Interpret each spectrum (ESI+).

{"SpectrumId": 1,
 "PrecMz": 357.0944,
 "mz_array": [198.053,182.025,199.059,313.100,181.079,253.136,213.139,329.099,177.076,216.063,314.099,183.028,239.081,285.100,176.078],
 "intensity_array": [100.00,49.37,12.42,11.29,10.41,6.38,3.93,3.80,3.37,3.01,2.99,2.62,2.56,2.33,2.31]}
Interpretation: Main product ions: 313.100 C15H18N2NaO2S+, 253.136 C16H17N2O+, 198.053 C10H9NNaO2+. [M+Na]+ of C16H18N2O4S; probably Penicillin G, CC1(C)SC2C(NC(=O)Cc3ccccc3)C(=O)N2C1C(=O)O or a near isomer. Likely class: Peptidomimetics. Elutes at 222 s.
Candidates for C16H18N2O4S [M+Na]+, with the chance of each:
Penicillin G, CC1(C)SC2C(NC(=O)Cc3ccccc3)C(=O)N2C1C(=O)O: 87%
none of these: 13%

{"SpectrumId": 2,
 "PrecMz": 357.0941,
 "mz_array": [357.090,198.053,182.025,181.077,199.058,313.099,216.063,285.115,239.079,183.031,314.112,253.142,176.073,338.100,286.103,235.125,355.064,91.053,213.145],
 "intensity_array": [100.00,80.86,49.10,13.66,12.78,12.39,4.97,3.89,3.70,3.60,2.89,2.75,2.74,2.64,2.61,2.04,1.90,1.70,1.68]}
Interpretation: Fragment formulas: 313.099 C15H18N2NaO2S+, 216.063 C10H11NNaO3+, 198.053 C10H9NNaO2+. C16H18N2NaO4S+; most likely C16H18N2O4S as [M+Na]+. No structure assigned. Elutes at 220 s.
Candidates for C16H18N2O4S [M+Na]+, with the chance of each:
Penicillin G, CC1(C)SC2C(NC(=O)Cc3ccccc3)C(=O)N2C1C(=O)O: 24%
Cc1ccc(C(=O)NC2C(=O)N3C2SC(C)(C)C3C(=O)O)cc1: 10%
none of these: 66%

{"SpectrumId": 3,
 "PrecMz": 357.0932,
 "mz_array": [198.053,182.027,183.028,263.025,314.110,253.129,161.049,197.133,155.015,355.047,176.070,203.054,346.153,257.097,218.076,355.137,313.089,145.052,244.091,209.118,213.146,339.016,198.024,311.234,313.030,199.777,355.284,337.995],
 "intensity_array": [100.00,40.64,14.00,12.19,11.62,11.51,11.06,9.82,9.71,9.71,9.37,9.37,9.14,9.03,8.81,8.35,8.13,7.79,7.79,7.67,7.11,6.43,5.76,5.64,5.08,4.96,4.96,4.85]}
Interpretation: Tentative composition C16H18N2NaO4S+. This scan alone may not settle the call. Elutes at 224 s.
Candidates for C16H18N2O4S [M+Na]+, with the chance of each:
Penicillin G, CC1(C)SC2C(NC(=O)Cc3ccccc3)C(=O)N2C1C(=O)O: 18%
Cc1ccc(C(=O)NC2C(=O)N3C2SC(C)(C)C3C(=O)O)cc1: 7%
none of these: 75%

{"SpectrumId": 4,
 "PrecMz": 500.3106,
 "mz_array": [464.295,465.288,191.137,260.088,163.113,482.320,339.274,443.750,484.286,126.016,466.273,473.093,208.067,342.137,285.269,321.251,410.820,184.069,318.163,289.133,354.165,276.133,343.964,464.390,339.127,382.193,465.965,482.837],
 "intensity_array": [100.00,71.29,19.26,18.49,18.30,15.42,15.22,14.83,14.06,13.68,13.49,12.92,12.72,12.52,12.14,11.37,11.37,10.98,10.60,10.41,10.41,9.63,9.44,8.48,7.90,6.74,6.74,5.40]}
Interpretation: Tentative composition C26H46NO6S+. This scan alone may not settle the call. Elutes at 283 s.

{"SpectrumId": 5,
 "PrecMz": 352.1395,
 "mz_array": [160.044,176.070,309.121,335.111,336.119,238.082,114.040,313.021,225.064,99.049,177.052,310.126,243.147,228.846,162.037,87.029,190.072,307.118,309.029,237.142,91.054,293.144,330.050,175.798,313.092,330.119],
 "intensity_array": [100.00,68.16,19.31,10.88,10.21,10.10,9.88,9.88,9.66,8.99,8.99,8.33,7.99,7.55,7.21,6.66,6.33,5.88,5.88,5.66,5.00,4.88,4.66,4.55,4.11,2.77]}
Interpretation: Mass differences fit NH3 to 335.111. Elutes at 224 s.

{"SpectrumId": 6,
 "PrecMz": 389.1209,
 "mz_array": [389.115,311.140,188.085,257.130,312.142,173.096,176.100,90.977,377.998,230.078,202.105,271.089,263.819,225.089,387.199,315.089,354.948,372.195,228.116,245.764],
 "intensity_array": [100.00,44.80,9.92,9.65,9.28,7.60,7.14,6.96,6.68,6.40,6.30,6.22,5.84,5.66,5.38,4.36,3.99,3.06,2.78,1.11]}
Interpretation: Tentative composition C17H22N2NaO5S+. This scan alone may not settle the call. Elutes at 218 s.
Candidates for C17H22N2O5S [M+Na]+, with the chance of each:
COC(=O)C(NC(=O)Cc1ccccc1)C1NC(C(=O)O)C(C)(C)S1: 37%
none of these: 63%

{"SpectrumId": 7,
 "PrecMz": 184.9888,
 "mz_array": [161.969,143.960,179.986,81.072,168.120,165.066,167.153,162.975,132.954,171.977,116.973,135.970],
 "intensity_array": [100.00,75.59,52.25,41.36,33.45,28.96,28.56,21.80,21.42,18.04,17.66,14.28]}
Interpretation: Likely inorganic or metal-containing ion. This scan alone may not settle the call. Elutes at 241 s.

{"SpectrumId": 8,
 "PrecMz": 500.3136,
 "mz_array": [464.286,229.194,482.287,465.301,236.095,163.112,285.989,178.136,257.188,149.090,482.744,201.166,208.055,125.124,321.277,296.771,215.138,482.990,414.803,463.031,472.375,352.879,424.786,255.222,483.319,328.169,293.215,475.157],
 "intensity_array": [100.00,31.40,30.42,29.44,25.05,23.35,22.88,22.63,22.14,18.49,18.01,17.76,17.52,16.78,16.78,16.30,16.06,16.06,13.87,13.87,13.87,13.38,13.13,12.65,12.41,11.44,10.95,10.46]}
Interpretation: Tentative composition C26H46NO6S+. This scan alone may not settle the call. Elutes at 282 s.

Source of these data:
Organism or sample type: Homo sapiens
Instrument: maXis
Preparation in this study: Extraction followed a lab SOP for saliva extraction; LC-MS/MS on a maXis instrument.
Study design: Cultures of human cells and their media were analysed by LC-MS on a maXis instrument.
Method: maXis
Material: cell culture
Study: Human cell cultures
Tags: cell cultures, media
